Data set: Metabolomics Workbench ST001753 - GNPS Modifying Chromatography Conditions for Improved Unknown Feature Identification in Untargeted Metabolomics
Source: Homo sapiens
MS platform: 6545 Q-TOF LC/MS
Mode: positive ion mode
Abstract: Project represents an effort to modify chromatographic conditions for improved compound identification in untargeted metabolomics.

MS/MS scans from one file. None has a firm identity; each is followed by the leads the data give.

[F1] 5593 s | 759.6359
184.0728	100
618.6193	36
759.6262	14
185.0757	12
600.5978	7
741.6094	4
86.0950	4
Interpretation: Tentative composition C43H88N2O6P+.
Peaks:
618.6193: C41H80NO2+
184.0728: C5H15NO4P+

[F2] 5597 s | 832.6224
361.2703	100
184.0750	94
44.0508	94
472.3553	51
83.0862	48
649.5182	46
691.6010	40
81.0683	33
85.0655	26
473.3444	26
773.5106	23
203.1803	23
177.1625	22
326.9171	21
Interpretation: Small ions: 83.0862 C6H11+. Formula: undetermined. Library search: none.

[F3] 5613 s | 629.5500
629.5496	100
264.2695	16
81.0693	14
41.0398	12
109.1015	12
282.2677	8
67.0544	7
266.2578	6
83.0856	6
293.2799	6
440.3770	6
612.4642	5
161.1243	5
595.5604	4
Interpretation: Small ions: 109.1015 C8H13+, 83.0856 C6H11+, 81.0693 C6H9+, 67.0544 C5H7+. Formula: undetermined. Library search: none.

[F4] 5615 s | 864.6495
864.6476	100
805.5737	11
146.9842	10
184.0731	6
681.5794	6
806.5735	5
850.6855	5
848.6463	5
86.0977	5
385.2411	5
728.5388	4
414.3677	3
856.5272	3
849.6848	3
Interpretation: Formula: undetermined. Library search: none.

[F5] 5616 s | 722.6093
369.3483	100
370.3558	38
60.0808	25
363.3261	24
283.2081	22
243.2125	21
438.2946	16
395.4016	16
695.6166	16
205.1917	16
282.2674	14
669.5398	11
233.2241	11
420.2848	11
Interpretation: Small ions: 60.0808 C3H10N+. Formula: undetermined. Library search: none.

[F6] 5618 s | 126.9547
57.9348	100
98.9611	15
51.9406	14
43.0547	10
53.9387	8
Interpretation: Reads as inorganic or metal-containing ion.

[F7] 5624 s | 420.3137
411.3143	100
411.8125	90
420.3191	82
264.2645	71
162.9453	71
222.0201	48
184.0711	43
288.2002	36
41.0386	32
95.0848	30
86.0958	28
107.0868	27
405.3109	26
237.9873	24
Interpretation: Small ions: 95.0848 C7H11+, 86.0958 C5H12N+, 41.0386 C3H5+. Formula: undetermined. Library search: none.

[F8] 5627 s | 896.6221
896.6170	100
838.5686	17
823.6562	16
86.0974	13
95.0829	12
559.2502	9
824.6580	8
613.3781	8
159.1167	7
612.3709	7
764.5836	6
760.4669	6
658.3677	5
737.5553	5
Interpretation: Precursor loses C5H8O4 to 764.5836. Small ions: 159.1167 C12H15+. Formula: undetermined. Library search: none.

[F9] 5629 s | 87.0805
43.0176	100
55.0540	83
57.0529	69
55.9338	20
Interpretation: Tentative composition C5H11O+.
Peaks:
55.0540: C4H7+ (CH4O lost)
43.0176: C2H3O+ (C3H8 lost)

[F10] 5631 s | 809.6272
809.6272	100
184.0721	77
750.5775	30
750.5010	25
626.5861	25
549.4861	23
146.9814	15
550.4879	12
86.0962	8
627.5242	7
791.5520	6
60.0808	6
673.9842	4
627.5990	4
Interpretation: Small ions: 86.0962 C5H12N+, 60.0808 C3H10N+. Formula: undetermined. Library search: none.

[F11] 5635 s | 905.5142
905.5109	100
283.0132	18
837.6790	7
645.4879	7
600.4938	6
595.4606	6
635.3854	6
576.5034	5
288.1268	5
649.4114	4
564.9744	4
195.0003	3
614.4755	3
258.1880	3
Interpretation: Likely the lipid PI 38:6 (C47H79O13P, [M+Na]+).
Peaks:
905.5109: precursor
283.0132: C13H9NaO4P+

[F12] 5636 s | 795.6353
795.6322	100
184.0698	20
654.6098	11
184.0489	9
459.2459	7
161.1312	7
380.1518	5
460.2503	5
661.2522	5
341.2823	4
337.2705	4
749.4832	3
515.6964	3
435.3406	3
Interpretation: Tentative composition C46H88N2O6P+. A better scan would help confirm this.

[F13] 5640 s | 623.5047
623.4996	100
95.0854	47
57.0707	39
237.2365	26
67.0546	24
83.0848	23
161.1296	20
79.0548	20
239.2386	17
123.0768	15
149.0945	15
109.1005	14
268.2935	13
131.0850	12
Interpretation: Small ions: 131.0850 C10H11+, 109.1005 C8H13+, 95.0854 C7H11+, 83.0848 C6H11+, 79.0548 C6H7+, 67.0546 C5H7+. Formula: undetermined. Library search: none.

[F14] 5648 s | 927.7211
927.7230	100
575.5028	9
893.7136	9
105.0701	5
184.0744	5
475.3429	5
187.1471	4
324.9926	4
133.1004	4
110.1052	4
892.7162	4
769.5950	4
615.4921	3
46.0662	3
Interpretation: Small ions: 133.1004 C10H13+, 105.0701 C8H9+. Formula: undetermined. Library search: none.

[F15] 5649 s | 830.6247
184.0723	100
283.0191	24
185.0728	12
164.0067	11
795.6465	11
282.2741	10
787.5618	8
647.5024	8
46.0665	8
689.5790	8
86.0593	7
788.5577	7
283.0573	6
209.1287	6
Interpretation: Likely the lipid PC 38:2;O (C46H88NO9P, [M+H]+).
Peaks:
647.5024: C36H72O7P+
283.0573: C9H16O8P+
184.0723: C5H15NO4P+
86.0593: C4H8NO+

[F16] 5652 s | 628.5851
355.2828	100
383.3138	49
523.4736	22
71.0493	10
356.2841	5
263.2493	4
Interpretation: Composition C38H78NO5+; not identified further.

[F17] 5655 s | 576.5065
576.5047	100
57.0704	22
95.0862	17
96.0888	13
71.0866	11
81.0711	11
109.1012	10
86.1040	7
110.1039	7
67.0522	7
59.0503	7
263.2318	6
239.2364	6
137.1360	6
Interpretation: Small ions: 109.1012 C8H13+, 95.0862 C7H11+, 57.0704 C4H9+. Formula: undetermined. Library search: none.

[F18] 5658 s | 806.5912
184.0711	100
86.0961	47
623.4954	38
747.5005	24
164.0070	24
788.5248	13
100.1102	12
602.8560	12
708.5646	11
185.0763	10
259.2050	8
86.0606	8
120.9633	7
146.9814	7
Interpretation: Small ions: 86.0961 C5H12N+, 86.0606 C4H8NO+. Formula: undetermined. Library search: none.

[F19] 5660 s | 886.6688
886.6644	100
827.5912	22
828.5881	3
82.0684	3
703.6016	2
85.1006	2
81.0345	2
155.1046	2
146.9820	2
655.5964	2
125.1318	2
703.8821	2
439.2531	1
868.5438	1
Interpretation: Small ions: 125.1318 C9H17+, 85.1006 C6H13+. Formula: undetermined. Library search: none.

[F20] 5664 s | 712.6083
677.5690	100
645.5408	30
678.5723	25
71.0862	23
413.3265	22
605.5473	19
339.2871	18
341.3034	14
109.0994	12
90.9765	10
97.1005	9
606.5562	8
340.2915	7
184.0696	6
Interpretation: Tentative composition C42H82NO7+.
Candidates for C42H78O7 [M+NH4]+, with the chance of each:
CCCCCCCCC=CCCCCCCCC(=O)OCC(O)COCC(O)COC(=O)CCCCCCCC=CCCCCCCCC 13%
CCCCCCCCC=CCCCCCCCC(=O)OCC(COC(=O)CCCCCCCC=CCCCCCCCC)OCC(O)CO 4%
other 83%
Peaks:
677.5690: C42H77O6+ (H2O + NH3 lost)
605.5473: C39H73O4+
413.3265: C24H45O5+
341.3034: C21H41O3+
339.2871: C21H39O3+
97.1005: C7H13+
71.0862: C5H11+

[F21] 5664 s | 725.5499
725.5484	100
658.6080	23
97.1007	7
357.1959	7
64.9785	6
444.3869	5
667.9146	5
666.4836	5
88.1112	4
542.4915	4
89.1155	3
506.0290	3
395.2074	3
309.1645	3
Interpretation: Small ions: 97.1007 C7H13+, 88.1112 C5H14N+. Formula: undetermined. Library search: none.

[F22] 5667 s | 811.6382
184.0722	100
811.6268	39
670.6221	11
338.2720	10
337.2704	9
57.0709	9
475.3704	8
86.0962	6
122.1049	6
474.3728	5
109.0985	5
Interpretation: Precursor loses C2H8NO4P to 670.6221. Small ions: 86.0962 C5H12N+. Formula: undetermined. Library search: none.

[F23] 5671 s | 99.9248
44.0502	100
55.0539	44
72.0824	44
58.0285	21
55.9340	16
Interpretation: Precursor loses CO2 to 55.9340. Formula: undetermined. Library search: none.

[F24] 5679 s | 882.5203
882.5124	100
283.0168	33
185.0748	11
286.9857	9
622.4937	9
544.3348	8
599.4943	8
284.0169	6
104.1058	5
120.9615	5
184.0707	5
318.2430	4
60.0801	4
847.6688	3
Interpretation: Small ions: 60.0801 C3H10N+. Formula: undetermined. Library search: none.

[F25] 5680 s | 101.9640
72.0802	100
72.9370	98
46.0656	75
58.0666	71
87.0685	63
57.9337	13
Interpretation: Formula: undetermined. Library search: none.

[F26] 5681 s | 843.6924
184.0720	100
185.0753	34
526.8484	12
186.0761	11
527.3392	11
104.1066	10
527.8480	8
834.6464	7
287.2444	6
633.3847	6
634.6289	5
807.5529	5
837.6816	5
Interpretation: C48H96N2O7P+; most likely C48H92NO7P as [M+NH4]+. No structure assigned.
Peaks:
634.6289: C45H80N+
184.0720: C9H12O4+•
104.1066: C5H14NO+

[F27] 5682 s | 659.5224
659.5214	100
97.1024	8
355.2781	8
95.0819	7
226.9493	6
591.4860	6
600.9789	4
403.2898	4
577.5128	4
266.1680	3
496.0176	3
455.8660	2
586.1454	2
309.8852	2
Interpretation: Tentative composition C41H71O6+.

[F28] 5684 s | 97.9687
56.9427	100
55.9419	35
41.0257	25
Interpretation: Reads as inorganic or metal-containing ion.

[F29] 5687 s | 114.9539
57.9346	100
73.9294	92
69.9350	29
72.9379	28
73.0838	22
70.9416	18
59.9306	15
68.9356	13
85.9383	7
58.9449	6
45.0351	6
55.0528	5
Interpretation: Reads as inorganic or metal-containing ion.
